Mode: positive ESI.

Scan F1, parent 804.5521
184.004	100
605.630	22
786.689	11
Best ion formula, uncertain: C46H79NO8P+. RT = 2897 s

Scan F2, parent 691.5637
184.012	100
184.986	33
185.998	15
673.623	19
Reads as inorganic or metal-containing ion. A better scan would help confirm this. RT = 2899 s

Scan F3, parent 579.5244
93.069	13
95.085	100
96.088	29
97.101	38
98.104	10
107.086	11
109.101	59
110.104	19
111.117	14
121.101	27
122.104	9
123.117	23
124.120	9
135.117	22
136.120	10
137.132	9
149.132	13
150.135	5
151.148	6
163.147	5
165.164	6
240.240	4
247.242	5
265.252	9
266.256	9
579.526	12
Small ions: 165.164 C12H21+, 151.148 C11H19+, 149.132 C11H17+, 137.132 C10H17+, 135.117 C10H15+, 123.117 C9H15+, 121.101 C9H13+, 111.117 C8H15+, 109.101 C8H13+, 107.086 C8H11+, 97.101 C7H13+, 95.085 C7H11+, 93.069 C7H9+. Tentative formulas, best first: C39H67N2O+ 0.11. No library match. RT = 2899 s

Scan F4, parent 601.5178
91.054	6	C7H7+
93.069	22	C7H9+
95.085	35	C7H11+
97.101	9	C7H13+
105.070	7	C8H9+
107.085	19	C8H11+
109.101	24	C8H13+
119.085	7	C9H11+
121.101	23	C9H13+
123.116	15	C9H15+
131.085	7	C10H11+
133.101	5	C10H13+
135.117	13	C10H15+
137.132	6	C10H17+
145.101	5	C11H13+
149.132	6	C11H17+
159.117	6	C12H15+
163.148	5	C12H19+
173.132	6	C13H17+
205.195	14	C15H25+
239.236	12	C16H31O+
271.241	7	C20H31+
313.273	100	C19H37O3+
367.283	8	C22H39O4+
601.519	58	C39H69O4+ (precursor)
Best ion formula, uncertain: C39H69O4+. RT = 2900 s

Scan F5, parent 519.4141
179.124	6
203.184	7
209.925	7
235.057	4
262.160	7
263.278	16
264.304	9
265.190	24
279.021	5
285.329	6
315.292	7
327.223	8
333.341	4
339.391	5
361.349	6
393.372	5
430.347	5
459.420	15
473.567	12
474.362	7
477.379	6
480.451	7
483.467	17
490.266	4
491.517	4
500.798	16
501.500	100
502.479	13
Best ion formula, uncertain: C31H55N2O4+. A better scan would help confirm this. Much of the strong signal is not assigned to this ion. RT = 2912 s

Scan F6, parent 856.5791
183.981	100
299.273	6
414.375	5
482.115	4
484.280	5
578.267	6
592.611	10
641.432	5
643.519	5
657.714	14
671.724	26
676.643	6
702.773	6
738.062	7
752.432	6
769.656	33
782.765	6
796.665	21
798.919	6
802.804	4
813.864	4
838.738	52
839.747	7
Best ion formula, uncertain: C43H85NO13P+. What was isolated is the M+2 isotope of that ion. RT = 2914 s

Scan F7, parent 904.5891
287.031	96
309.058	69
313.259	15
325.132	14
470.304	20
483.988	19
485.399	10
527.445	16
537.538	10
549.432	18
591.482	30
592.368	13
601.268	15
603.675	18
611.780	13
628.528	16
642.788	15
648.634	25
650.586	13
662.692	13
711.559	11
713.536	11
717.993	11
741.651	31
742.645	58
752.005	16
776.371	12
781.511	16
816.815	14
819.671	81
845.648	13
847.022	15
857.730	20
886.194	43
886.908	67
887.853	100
Best ion formula, uncertain: C47H87NO13P+. RT = 2922 s

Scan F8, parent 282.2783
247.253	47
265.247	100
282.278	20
Ion formula C18H36NO+; adduct and structure open. A better scan would help confirm this. Much of the strong signal is not assigned to this ion. RT = 2924 s

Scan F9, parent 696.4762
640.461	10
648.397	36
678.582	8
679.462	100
Best ion formula, uncertain: C42H67NO5P+. A better scan would help confirm this. Much of the strong signal is not assigned to this ion. RT = 2931 s

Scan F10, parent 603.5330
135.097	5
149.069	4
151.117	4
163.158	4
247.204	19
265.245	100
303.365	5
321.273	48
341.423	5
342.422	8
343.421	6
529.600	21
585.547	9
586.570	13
Best ion formula, uncertain: C39H71O4+. RT = 2932 s

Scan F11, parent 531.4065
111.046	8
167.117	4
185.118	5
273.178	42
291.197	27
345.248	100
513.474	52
Best ion formula, uncertain: C30H59O5S+. A better scan would help confirm this. RT = 2933 s

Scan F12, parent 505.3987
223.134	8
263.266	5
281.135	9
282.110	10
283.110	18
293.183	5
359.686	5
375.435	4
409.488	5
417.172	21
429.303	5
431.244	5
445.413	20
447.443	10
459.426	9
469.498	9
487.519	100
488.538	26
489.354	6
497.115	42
Reads as siloxane background ion. A better scan would help confirm this. RT = 2936 s

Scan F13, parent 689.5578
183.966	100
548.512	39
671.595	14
Best ion formula, uncertain: C38H78N2O6P+. A better scan would help confirm this. RT = 2941 s

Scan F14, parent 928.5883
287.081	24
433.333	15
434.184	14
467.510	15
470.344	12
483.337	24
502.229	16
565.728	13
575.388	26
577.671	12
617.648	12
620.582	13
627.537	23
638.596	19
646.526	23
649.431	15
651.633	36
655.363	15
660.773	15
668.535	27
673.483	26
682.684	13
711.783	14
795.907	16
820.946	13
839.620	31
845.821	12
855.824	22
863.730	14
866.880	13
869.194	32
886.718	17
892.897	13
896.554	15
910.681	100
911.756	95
Best ion formula, uncertain: C49H87NO13P+. A better scan would help confirm this. RT = 2942 s

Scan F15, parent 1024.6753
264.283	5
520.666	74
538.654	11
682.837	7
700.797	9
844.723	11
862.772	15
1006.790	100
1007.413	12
Best ion formula, uncertain: C52H98NO18+. A better scan would help confirm this. Much of the strong signal is not assigned to this ion. RT = 2944 s

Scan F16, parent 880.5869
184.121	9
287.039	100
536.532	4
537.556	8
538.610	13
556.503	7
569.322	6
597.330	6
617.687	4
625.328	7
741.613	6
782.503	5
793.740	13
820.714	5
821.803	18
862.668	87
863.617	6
Best ion formula, uncertain: C45H87NO13P+. This ion alone may not settle the call. RT = 2946 s

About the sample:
Organism or sample type: Homo sapiens
Instrument: LTQ Orbitrap Velos
Method: lipidomics, positive mode
Treatment: icMERS-CoV infection
Time: 0 hours
Material: Calu-3 2B4 cells
Title: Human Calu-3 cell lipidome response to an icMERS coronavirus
